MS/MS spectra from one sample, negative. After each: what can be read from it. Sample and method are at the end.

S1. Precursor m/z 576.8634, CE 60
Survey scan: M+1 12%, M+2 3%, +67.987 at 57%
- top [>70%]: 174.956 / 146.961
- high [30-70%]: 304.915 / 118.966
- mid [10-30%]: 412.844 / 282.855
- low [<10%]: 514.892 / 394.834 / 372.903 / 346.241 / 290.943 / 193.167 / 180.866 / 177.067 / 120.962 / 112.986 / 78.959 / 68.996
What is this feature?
Reads as inorganic or metal-containing ion. (p = 0.80). It comes off at 784 s.

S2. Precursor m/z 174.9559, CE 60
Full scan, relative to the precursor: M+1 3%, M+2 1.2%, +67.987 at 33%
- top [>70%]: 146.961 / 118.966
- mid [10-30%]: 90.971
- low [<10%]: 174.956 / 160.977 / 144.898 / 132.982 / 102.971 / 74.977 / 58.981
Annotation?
Probably not a sample metabolite as such: calcium adduct ion, CaC3H3O6-. (p = 0.89). It comes off at 785 s.

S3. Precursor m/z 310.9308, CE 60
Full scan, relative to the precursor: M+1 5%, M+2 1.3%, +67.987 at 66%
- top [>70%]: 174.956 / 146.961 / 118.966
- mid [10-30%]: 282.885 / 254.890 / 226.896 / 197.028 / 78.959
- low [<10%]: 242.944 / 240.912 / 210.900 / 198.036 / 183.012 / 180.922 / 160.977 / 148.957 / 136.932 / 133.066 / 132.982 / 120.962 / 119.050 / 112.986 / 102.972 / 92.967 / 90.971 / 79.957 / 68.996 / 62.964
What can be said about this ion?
Reads as inorganic or metal-containing ion. (p = 0.80). It comes off at 787 s.

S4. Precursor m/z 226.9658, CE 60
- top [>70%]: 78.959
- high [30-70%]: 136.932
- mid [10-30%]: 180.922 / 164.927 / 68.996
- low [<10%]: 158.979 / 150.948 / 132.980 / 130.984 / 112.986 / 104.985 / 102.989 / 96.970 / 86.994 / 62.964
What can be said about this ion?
Reads as inorganic or metal-containing ion. (p = 0.80) The spectrum may be mixed. It comes off at 788 s.

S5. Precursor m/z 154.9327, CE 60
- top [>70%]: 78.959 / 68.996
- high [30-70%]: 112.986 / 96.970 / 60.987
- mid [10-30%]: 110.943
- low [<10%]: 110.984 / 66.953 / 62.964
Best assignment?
Reads as inorganic or metal-containing ion. (p = 0.80). It comes off at 788 s.

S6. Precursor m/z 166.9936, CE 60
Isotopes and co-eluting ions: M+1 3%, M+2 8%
- top [>70%]: 68.996 [CF3- (loss of C2HF3O)]
- high [30-70%]: 112.986
- mid [10-30%]: 78.959 / 73.007 / 58.992
- low [<10%]: 159.797 / 138.930 / 123.005 / 110.935 / 108.022 / 98.974 / 96.970 / 80.963 / 79.015 / 60.987 / 58.994
Which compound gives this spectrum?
Likely Hexafluoro-2-propanol, OC(C(F)(F)F)C(F)(F)F (C3H2F6O, [M-H]-). (p = 0.72). It comes off at 789 s.
Possible structures for C3H2F6O [M-H]- (probability): Hexafluoro-2-propanol, OC(C(F)(F)F)C(F)(F)F, p=0.72 | none of these, p=0.28

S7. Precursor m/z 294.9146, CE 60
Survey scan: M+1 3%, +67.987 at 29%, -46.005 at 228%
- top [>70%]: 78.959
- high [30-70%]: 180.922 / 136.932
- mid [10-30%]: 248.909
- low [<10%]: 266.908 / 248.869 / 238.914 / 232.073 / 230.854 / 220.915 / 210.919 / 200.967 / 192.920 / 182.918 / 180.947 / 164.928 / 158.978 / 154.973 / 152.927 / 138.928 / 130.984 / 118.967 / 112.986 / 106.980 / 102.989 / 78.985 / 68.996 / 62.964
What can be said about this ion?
Reads as inorganic or metal-containing ion. (p = 0.80). It comes off at 789 s.

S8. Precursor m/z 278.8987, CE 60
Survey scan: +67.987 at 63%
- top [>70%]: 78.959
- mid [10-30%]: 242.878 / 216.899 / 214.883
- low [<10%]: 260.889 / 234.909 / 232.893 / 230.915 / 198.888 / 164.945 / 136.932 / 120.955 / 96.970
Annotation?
Reads as inorganic or metal-containing ion. (p = 0.80). It comes off at 790 s.

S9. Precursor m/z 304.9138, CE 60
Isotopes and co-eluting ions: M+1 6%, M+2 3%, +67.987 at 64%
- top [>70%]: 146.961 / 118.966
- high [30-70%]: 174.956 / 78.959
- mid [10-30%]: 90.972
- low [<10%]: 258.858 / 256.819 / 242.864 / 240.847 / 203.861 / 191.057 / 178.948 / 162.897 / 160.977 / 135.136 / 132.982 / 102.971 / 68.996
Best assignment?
Reads as inorganic or metal-containing ion. (p = 0.80). It comes off at 791 s.

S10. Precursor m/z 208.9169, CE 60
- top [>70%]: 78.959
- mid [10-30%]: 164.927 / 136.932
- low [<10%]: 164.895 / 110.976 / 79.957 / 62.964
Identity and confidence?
Reads as inorganic or metal-containing ion. (p = 0.80) The spectrum may be mixed. It comes off at 792 s.

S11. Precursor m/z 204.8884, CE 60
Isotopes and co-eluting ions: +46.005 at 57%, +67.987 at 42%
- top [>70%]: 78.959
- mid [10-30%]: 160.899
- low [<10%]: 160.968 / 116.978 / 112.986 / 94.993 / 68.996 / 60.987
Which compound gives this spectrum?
Reads as inorganic or metal-containing ion. (p = 0.80). It comes off at 792 s.

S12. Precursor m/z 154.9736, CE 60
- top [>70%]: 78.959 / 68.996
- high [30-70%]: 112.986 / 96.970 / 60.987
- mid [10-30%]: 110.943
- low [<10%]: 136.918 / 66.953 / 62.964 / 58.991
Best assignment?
Reads as inorganic or metal-containing ion. (p = 0.80) The spectrum may be mixed. It comes off at 792 s.

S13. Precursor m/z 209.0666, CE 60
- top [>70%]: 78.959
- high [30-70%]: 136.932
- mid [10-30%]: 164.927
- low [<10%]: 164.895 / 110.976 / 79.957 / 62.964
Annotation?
Tentative composition C7H13O7-. Some main peaks are unassigned, so the spectrum may be mixed. The spectrum may be mixed. It comes off at 793 s.

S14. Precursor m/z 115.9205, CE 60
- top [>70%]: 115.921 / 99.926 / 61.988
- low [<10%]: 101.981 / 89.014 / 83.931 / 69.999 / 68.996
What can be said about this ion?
Reads as inorganic or metal-containing ion. (p = 0.80). It comes off at 793 s.

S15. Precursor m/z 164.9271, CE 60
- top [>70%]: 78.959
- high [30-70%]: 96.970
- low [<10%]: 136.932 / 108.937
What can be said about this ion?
Reads as inorganic or metal-containing ion. (p = 0.80) The spectrum may be mixed. It comes off at 793 s.

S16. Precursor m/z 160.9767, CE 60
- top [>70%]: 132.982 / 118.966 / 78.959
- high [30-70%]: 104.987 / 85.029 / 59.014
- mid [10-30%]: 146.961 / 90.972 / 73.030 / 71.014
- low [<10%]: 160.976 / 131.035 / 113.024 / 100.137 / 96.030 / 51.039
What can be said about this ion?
Losses from the precursor: CO to 132.982, C2H2O to 118.966. No formula scored well. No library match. It comes off at 793 s.

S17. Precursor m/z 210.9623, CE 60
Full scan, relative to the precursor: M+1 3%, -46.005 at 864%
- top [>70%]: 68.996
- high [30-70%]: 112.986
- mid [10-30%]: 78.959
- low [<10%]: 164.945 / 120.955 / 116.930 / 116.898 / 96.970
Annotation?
Reads as inorganic or metal-containing ion. (p = 0.80). It comes off at 794 s.

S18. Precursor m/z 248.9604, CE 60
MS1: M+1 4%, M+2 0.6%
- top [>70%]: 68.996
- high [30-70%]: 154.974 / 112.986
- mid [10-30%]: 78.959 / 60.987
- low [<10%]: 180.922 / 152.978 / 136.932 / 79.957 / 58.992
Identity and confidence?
Reads as inorganic or metal-containing ion. (p = 0.80). It comes off at 794 s.

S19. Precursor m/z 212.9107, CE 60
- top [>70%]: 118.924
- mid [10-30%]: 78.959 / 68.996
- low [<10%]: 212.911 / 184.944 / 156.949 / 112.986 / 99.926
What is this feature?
Reads as inorganic or metal-containing ion. (p = 0.80). It comes off at 794 s.

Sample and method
MS platform: Thermo Q Exactive Orbitrap
Study design: Holm oak seedlings from two populations were either kept well watered and uninoculated or exposed to combined stress (Phytophthora cinnamomi inoculation plus withheld water). Leaf metabolomes were compared on day 12 to find pathways tied to pathogen and drought response.
Sample: method: negative mode; run type: pooled QC; material: Plant; chromatography: Reversed phase; ACQUITY UPLC BEH C18 (100 x 2.1mm,1.7um)
Data set: Untargeted metabolomics of Quercus ilex seedlings under drought and Phytophthora cinnamomi inoculation stresses
